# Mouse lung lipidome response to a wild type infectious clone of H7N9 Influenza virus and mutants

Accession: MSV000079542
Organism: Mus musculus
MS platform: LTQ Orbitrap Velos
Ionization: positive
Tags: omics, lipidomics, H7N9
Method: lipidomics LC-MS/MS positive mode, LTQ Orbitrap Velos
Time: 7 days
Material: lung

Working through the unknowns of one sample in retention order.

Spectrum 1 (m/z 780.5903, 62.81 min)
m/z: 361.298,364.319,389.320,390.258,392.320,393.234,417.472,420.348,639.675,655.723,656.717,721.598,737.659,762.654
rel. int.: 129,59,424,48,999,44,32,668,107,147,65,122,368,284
Tentative composition C45H83NO7P+.
Peak assignments: 361.298 C23H39NO2+•; 420.348 C26H46NO3+

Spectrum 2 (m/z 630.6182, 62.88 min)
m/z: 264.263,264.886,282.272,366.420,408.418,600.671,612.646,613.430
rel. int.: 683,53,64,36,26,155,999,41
Composition C42H80NO2+; not identified further. A better scan would help confirm this. Much of the strong signal is not assigned to this ion.

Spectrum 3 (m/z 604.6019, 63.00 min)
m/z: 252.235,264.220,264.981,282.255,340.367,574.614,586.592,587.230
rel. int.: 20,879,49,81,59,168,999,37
Tentative composition C40H78NO2+. Much of the strong signal is not assigned to this ion.
